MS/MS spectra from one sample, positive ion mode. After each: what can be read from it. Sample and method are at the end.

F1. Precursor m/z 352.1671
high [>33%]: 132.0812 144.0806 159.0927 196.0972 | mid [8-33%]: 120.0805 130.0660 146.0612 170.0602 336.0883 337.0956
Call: Tentative formulas, best first: C17H23FN3O4+ (score 0.73, explains 71%). If right, neutral C17H22FN3O4, [M+H]+. Under C17H23FN3O4+: assigned ions: 159.0927 C7H12FN2O+, 146.0612 C6H9FNO2+, 144.0806 C10H10N+, 130.0660 C6H9FNO+, 120.0805 C8H10N+. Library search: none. Observed at 3.5 min.

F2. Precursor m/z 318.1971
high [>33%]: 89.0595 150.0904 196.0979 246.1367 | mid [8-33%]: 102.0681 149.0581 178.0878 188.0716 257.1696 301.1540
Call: Fragments with one fitting formula: 89.0595 C4H9O2+. Commonly read as 89.0595 (polyethylene glycol unit), though other structures fit. Formula: undetermined. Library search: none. Observed at 3.5 min.

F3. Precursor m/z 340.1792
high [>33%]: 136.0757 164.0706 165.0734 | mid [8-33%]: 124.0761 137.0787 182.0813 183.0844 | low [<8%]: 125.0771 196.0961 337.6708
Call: Fragments with one fitting formula: 136.0757 C8H10NO+, 124.0761 C7H10NO+. Commonly read as 136.0757 (tyrosine immonium), though other structures fit. Tentative formulas, best first: C14H30NO6S+ (score 0.24, explains 58%). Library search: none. Observed at 3.5 min.

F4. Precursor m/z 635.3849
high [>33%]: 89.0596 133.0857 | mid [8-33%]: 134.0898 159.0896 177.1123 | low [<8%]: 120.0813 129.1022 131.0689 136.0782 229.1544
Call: Likely HO-PEG14-OH, OCCOCCOCCOCCOCCOCCOCCOCCOCCOCCOCCOCCOCCOCCO (C28H58O15, [M+H]+). Class: Organooxygen compounds. This scan alone may not settle the call. Estimated probability 0.79. Observed at 3.5 min.
Assigned peaks: 89.0596: C4H9O2+ (piece *CCOCCO) | 133.0857: C6H13O3+ (piece *CCOCCOCCO) | 177.1123: C8H17O4+ (piece *CCOCCOCCOCCO)
Ranked candidates for C28H58O15 [M+H]+: HO-PEG14-OH, OCCOCCOCCOCCOCCOCCOCCOCCOCCOCCOCCOCCOCCOCCO, p=0.79 | COC(COCCO)COCC(COCC(COCC(COCC(COCC(COCCO)OC)OC)OC)OC)OC, p=0.03 | other, p=0.18

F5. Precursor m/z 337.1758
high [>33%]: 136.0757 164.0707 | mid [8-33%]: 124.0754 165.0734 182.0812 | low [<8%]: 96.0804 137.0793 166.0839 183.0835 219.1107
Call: Best ion formula, uncertain: C17H25N2O5+. Estimated probability 0.54. Observed at 3.5 min.
Assigned peaks: 124.0754: C7H10NO+ | 136.0757: C8H10NO+ | 164.0707: C9H10NO2+ loss of C8H15NO3 | 182.0812: C9H12NO3+ loss of C8H13NO2

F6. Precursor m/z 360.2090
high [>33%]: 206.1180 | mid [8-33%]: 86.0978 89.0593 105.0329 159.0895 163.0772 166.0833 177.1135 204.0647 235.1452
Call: Fragments with one fitting formula: 89.0593 C4H9O2+. Commonly read as 89.0593 (polyethylene glycol unit), though other structures fit. Formula: undetermined. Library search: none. Observed at 3.6 min.

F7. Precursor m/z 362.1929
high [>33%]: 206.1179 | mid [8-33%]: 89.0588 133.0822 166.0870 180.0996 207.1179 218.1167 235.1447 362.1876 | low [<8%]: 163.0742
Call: Tentative formulas, best first: C15H28N3O7+ (score 0.20, explains 65%). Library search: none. Observed at 3.6 min.

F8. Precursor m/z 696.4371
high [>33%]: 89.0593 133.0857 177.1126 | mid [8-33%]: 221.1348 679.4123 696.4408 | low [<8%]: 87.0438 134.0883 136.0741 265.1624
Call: Likely HO-PEG15-OH, OCCOCCOCCOCCOCCOCCOCCOCCOCCOCCOCCOCCOCCOCCOCCO (C30H62O16, [M+NH4]+). Class: Organooxygen compounds. Estimated probability 0.73. Observed at 3.6 min.
Assigned peaks: 87.0438: C4H7O2+ | 89.0593: C4H9O2+ (piece *CCOCCO) | 133.0857: C6H13O3+ (piece *CCOCCOCCO) | 177.1126: C8H17O4+ (piece *CCOCCOCCOCCO) | 679.4123: C30H63O16+ loss of NH3 | 696.4408: C30H66NO16+ (precursor)
Ranked candidates for C30H62O16 [M+NH4]+: HO-PEG15-OH, OCCOCCOCCOCCOCCOCCOCCOCCOCCOCCOCCOCCOCCOCCOCCO, p=0.73 | other, p=0.27

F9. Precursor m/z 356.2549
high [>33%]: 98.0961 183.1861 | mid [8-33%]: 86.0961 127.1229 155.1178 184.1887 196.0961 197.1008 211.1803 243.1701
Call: Best ion formula, uncertain: C18H34N3O4+. Estimated probability 0.70. Observed at 3.6 min.
Assigned peaks: 86.0961: C5H12N+ | 98.0961: C6H12N+ | 127.1229: C7H15N2+ | 155.1178: C8H15N2O+ | 183.1861: C11H23N2+ loss of C7H11NO4 | 196.0961: C10H14NO3+ loss of C8H20N2O | 211.1803: C12H23N2O+ loss of C6H11NO3 | 243.1701: C12H23N2O3+ loss of C6H11NO

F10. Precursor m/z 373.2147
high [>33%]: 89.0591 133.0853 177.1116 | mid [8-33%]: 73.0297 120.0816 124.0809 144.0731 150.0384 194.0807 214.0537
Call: Reads as magnesium adduct ion (MgC17H35NO4S+). Estimated probability 0.54. Observed at 3.6 min.

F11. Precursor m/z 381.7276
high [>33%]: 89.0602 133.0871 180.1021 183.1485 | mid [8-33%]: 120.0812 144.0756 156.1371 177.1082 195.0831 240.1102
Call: Fragments with one fitting formula: 120.0812 C8H10N+, 89.0602 C4H9O2+. Commonly read as 120.0812 (phenylalanine immonium), 89.0602 (polyethylene glycol unit), though other structures fit. Formula: undetermined. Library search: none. Observed at 3.7 min.

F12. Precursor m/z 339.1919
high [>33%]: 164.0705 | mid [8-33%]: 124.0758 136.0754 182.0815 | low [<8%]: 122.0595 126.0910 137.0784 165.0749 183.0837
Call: Tentative formulas, best first: C17H27N2O5+ (score 0.81, explains 90%). If right, neutral C17H26N2O5, [M+H]+. Under C17H27N2O5+: peaks explained: 182.0815 C9H12NO3+, 164.0705 C9H10NO2+, 136.0754 C8H10NO+, 124.0758 C7H10NO+. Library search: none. Observed at 3.7 min.

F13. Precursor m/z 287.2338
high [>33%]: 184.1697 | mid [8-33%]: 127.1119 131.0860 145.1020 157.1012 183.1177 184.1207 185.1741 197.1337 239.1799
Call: [M+H]+ of C15H30N2O3; best candidate, uncertain: carboxymethyl-dimethyl-[3-(octanoylamino)propyl]azanium, CCCCCCCC(=O)NCCC[N+](C)(C)CC(=O)[O-]. Estimated probability 0.56. Observed at 3.7 min.
Assigned peaks: 127.1119: C8H15O+ loss of C7H16N2O2 | 131.0860: C10H11+ loss of C5H20N2O3 | 145.1020: C11H13+ loss of C4H18N2O3 | 157.1012: C12H13+ loss of C3H18N2O3 | 184.1697: C11H22NO+ loss of C4H9NO2
Ranked candidates for C15H30N2O3 [M+H]+: carboxymethyl-dimethyl-[3-(octanoylamino)propyl]azanium, CCCCCCCC(=O)NCCC[N+](C)(C)CC(=O)[O-], p=0.56 | other, p=0.44

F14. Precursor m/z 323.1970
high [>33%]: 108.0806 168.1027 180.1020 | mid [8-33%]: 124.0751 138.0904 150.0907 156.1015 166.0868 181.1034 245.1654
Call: Best ion formula, uncertain: C17H27N2O4+. Estimated probability 0.64. Observed at 3.7 min.
Assigned peaks: 108.0806: C7H10N+ | 124.0751: C7H10NO+ loss of C10H17NO3 | 138.0904: C8H12NO+ loss of C9H15NO3 | 150.0907: C9H12NO+ loss of C8H15NO3 | 156.1015: C8H14NO2+ loss of C9H13NO2 | 166.0868: C9H12NO2+ loss of C8H15NO2 | 180.1020: C10H14NO2+ loss of C7H13NO2 | 245.1654: C15H21N2O+ loss of C2H6O3

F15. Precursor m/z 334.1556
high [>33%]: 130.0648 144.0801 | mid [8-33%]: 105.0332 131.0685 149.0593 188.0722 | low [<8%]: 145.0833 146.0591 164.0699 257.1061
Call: [M+H]+ of C20H19N3O2; best candidate, uncertain: O=C(O)C(Cc1c[nH]c2ccccc12)NCc1c[nH]c2ccccc12. Class: Indoles and derivatives. Estimated probability 0.64. Observed at 3.8 min.
Assigned peaks: 105.0332: C7H5O+ | 130.0648: C9H8N+ | 144.0801: C10H10N+ loss of C10H10N2O2 | 146.0591: C9H8NO+ loss of C11H12N2O | 149.0593: C9H9O2+ loss of C11H11N3 | 257.1061: C18H13N2+ loss of C2H7NO2
Ranked candidates for C20H19N3O2 [M+H]+: O=C(O)C(Cc1c[nH]c2ccccc12)NCc1c[nH]c2ccccc12, p=0.64 | other, p=0.36

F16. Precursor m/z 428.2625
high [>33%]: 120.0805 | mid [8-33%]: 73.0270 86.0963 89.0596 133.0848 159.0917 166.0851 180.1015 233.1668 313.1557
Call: Fragments with one fitting formula: 159.0917 C10H11N2+, 120.0805 C8H10N+, 89.0596 C4H9O2+, 86.0963 C5H12N+. Commonly read as 120.0805 (phenylalanine immonium), 89.0596 (polyethylene glycol unit), 86.0963 (leucine or isoleucine immonium), though other structures fit. Formula: undetermined. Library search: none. Observed at 3.8 min.

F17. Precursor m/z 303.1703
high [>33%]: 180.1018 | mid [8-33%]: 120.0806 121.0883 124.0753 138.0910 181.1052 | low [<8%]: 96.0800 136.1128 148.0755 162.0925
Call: Best ion formula, uncertain: C17H23N2O3+. Estimated probability 0.53. Observed at 3.8 min.
Assigned peaks: 96.0800: C6H10N+ | 120.0806: C8H10N+ loss of C9H13NO3 | 124.0753: C7H10NO+ loss of C10H13NO2 | 138.0910: C8H12NO+ loss of C9H11NO2 | 180.1018: C10H14NO2+ loss of C7H9NO

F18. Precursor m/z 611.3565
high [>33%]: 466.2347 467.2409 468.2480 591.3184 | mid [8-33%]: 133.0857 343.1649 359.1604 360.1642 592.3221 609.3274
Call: Fragments with one fitting formula: 133.0857 C6H13O3+. Formula: undetermined. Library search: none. Observed at 3.9 min.

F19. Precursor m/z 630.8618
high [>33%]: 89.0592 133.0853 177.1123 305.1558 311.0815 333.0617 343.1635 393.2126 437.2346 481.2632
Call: Fragments with one fitting formula: 89.0592 C4H9O2+. Commonly read as 89.0592 (polyethylene glycol unit), though other structures fit. Formula: undetermined. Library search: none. Observed at 3.9 min.

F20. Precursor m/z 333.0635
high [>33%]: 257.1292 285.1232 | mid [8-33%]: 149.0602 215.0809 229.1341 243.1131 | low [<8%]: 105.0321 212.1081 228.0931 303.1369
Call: Ion formula C12H14N4NaO4S+; adduct and structure open. This ion alone may not settle the call. Some main peaks are unassigned, so the spectrum may be mixed. Observed at 3.9 min.

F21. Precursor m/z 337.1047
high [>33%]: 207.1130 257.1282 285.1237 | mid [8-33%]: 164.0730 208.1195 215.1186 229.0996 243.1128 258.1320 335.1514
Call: Best ion formula, uncertain: C18H18NaO5+. This ion alone may not settle the call. Observed at 4.0 min.

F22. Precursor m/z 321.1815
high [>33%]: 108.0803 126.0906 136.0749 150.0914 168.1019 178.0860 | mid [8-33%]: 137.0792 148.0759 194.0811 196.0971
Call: Ion C17H25N2O4+, likely [M+H]+ of C17H24N2O4; structure open. This scan alone may not settle the call. Estimated probability 0.80. Observed at 4.0 min.
Assigned peaks: 108.0803: C7H10N+ | 126.0906: C7H12NO+ loss of C10H13NO3 | 136.0749: C8H10NO+ loss of C9H15NO3 | 148.0759: C9H10NO+ loss of C8H15NO3 | 150.0914: C9H12NO+ loss of C8H13NO3 | 168.1019: C9H14NO2+ loss of C8H11NO2 | 178.0860: C10H12NO2+ loss of C7H13NO2 | 194.0811: C10H12NO3+ loss of C7H13NO | 196.0971: C10H14NO3+ loss of C7H11NO

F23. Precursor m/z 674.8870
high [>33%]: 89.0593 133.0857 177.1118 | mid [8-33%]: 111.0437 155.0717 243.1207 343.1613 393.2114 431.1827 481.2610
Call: Fragments with one fitting formula: 133.0857 C6H13O3+, 89.0593 C4H9O2+. Commonly read as 133.0857 (polyethylene glycol unit), 89.0593 (polyethylene glycol unit), though other structures fit. Formula: undetermined. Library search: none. Observed at 4.0 min.

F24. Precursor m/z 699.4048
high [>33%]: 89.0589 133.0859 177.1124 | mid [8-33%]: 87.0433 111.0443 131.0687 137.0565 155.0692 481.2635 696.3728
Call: Fragments with one fitting formula: 133.0859 C6H13O3+, 111.0443 C6H7O2+, 89.0589 C4H9O2+, 87.0433 C4H7O2+. Commonly read as 133.0859 (polyethylene glycol unit), 89.0589 (polyethylene glycol unit), though other structures fit. Formula: undetermined. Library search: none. Observed at 4.0 min.

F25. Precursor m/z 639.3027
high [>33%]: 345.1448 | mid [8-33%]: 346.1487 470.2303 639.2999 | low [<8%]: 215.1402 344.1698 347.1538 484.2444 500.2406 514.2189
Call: Ion C33H43N4O9+, likely [M+H]+ of C33H42N4O9; structure open. Class: Tetrapyrroles and derivatives. Estimated probability 0.73. Observed at 4.1 min.
Assigned peaks: 344.1698: C16H26NO7+ | 345.1448: C18H21N2O5+ | 514.2189: C26H32N3O8+ loss of C7H11NO | 639.2999: C33H43N4O9+ (precursor)

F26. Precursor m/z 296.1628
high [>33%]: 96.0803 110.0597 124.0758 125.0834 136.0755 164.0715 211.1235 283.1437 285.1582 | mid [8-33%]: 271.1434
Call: Fragments with one fitting formula: 136.0755 C8H10NO+, 124.0758 C7H10NO+, 110.0597 C6H8NO+, 96.0803 C6H10N+. Commonly read as 136.0755 (tyrosine immonium), though other structures fit. Formula: undetermined. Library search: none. Observed at 4.1 min.

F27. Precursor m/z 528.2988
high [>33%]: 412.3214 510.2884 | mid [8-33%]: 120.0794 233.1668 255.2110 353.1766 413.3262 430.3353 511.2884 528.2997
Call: Precursor loses H2O to 510.2884. Formula: undetermined. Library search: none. Observed at 4.1 min.

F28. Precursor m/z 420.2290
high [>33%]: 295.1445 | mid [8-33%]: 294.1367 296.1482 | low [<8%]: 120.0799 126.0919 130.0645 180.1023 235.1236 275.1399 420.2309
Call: Best ion formula, uncertain: C25H30N3O3+. Estimated probability 0.71. Observed at 4.1 min.
Assigned peaks: 126.0919: C7H12NO+ | 130.0645: C9H8N+ | 180.1023: C10H14NO2+ | 235.1236: C16H15N2+ loss of C9H15NO3 | 294.1367: C18H18N2O2+• | 295.1445: C18H19N2O2+ loss of C7H11NO | 420.2309: C25H30N3O3+ (precursor)

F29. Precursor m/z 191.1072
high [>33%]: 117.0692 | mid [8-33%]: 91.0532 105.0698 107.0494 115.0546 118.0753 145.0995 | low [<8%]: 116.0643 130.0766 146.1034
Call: Ion C12H15O2+, likely [M+H]+ of C12H14O2; structure open. This scan alone may not settle the call. Estimated probability 0.74. Observed at 4.1 min.
Assigned peaks: 91.0532: C7H7+ loss of C5H8O2 | 105.0698: C8H9+ loss of C4H6O2 | 107.0494: C7H7O+ loss of C5H8O | 115.0546: C9H7+ loss of C3H8O2 | 117.0692: C9H9+ loss of C3H6O2

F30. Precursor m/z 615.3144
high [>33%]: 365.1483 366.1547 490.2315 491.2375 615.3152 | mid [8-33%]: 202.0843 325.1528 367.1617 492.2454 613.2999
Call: [M+Na]+ of C33H44N4O6; best candidate, uncertain: Urobilinogen, CCC1=C(C)C(Cc2[nH]c(Cc3[nH]c(CC4NC(=O)C(C)=C4CC)c(C)c3CCC(=O)O)c(CCC(=O)O)c2C)NC1=O. Class: Tetrapyrroles and derivatives. Estimated probability 0.61. Observed at 4.1 min.
Assigned peaks: 202.0843: C10H13NNaO2+ | 366.1547: C19H23N2NaO4+• | 491.2375: C26H34N3NaO5+• | 492.2454: C26H35N3NaO5+ loss of C7H9NO | 615.3152: C33H44N4NaO6+ (precursor)
Ranked candidates for C33H44N4O6 [M+Na]+: Urobilinogen, CCC1=C(C)C(Cc2[nH]c(Cc3[nH]c(CC4NC(=O)C(C)=C4CC)c(C)c3CCC(=O)O)c(CCC(=O)O)c2C)NC1=O, p=0.61 | CCC1=C(C)C(Cc2[nH]c(Cc3[nH]c(CC4NC(=O)C(CC)=C4C)c(C)c3CCC(=O)O)c(CCC(=O)O)c2C)NC1=O, p=0.05 | other, p=0.34

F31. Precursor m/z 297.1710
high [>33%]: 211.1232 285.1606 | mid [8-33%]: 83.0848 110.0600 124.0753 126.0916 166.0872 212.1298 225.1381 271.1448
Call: Fragments with one fitting formula: 124.0753 C7H10NO+, 110.0600 C6H8NO+, 83.0848 C6H11+. Formula: undetermined. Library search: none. Observed at 4.2 min.

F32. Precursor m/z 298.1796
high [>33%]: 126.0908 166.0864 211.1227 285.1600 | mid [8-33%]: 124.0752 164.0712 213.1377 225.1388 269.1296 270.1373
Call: Fragments with one fitting formula: 166.0864 C9H12NO2+. Formula: undetermined. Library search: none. Observed at 4.2 min.

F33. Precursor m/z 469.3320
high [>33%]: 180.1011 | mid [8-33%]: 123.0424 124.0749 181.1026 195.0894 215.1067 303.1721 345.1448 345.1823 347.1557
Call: Formula: undetermined. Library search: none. Observed at 4.2 min.

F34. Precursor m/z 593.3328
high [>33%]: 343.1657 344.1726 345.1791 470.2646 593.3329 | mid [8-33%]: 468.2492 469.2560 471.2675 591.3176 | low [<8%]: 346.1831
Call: Ion C33H45N4O6+, likely [M+H]+ of C33H44N4O6; structure open. Class: Tetrapyrroles and derivatives. Estimated probability 0.88. Observed at 4.2 min.
Assigned peaks: 343.1657: C19H23N2O4+ | 344.1726: C19H24N2O4+• | 345.1791: C19H25N2O4+ | 468.2492: C26H34N3O5+ loss of C7H11NO | 470.2646: C26H36N3O5+ loss of C7H9NO | 593.3329: C33H45N4O6+ (precursor)
Ranked candidates for C33H44N4O6 [M+H]+: CCC1=C(C)C(=O)NC1CC1=NC(=Cc2[nH]c(CC3NC(=O)C(CC)C3C)c(C)c2CCC(=O)O)C(CCC(=O)O)=C1C (in silico), p=0.12 | CCC=C(C)C(Cc1[nH]c(C=C2N=C(CC3NC(=O)C(C)=C3CC)C(C)=C2CCC(=O)O)c(CCC(=O)O)c1C)NC=O, p=0.04 | other, p=0.84

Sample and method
Organism: Homo sapiens
Acquired on: maXis
Preparation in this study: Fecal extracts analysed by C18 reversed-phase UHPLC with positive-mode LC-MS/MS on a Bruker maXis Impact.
Sample: time: post supplementation; treatment: ketone supplementation with ketogenic diet; method: C18 RP-UHPLC, positive mode, Bruker maXis Impact; material: feces
Study: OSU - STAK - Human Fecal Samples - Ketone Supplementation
Tags: fecal, ketone, human
